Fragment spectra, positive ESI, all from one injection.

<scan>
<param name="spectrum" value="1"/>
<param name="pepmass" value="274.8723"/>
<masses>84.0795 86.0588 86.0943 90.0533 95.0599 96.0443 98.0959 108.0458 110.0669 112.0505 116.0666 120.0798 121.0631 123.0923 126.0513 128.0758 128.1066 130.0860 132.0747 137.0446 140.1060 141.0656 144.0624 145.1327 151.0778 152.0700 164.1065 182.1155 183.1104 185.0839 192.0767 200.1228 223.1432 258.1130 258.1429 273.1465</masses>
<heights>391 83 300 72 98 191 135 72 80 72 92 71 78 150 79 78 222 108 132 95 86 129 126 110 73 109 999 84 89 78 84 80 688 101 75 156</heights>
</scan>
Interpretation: No confident formula. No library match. Retention time: 0.2 min.

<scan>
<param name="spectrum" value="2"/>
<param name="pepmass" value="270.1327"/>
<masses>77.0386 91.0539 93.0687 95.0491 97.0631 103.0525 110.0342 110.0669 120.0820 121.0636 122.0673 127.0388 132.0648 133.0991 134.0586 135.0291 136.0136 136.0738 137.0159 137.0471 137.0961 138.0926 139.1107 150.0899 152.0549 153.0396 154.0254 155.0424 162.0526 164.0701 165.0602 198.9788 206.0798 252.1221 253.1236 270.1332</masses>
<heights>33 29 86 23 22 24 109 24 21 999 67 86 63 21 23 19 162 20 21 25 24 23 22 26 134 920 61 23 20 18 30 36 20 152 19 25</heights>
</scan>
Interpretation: C13H20NO5+; most likely C13H19NO5 as [M+H]+. No structure assigned. A better scan would help confirm this. Retention time: 0.4 min.
Peak assignments: m/z 270.1332 C13H20NO5+ (precursor); m/z 152.0549 C4H10NO5+; m/z 136.0136 C7H4O3+•; m/z 132.0648 C5H10NO3+; m/z 127.0388 C6H7O3+; m/z 121.0636 C8H9O+; m/z 93.0687 C7H9+

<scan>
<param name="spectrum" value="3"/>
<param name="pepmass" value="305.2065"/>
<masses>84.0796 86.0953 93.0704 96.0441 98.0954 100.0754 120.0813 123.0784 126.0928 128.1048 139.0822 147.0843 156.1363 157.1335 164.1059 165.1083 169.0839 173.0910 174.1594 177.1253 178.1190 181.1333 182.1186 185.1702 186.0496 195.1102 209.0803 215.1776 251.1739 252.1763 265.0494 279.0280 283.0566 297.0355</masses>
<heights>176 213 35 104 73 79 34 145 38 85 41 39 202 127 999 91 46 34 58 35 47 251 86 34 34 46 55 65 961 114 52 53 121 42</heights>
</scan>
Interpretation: Neutral losses: 3 H2O to 251.1739. Small ions: 174.1594 C8H20N3O+, 100.0754 C5H10NO+, 98.0954 C6H12N+, 96.0441 C5H6NO+, 86.0953 C5H12N+, 84.0796 C5H10N+. Commonly read as 86.0953 (leucine or isoleucine immonium), 84.0796 (lysine or pipecolate immonium), though other structures fit. Formula candidates: C14H29N2O5+ (50% of fragment height). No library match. Retention time: 0.5 min.

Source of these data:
Organism listed for the study: Homo sapiens
MS platform: maXis
Preparation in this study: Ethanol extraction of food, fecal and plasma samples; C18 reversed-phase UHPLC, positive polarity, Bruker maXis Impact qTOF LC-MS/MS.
Sample: method: C18 RP-UHPLC, positive polarity, Bruker maXis Impact; extract: ethanol
Dataset: CIAO C18-LC-MS/MS Positive Polarity
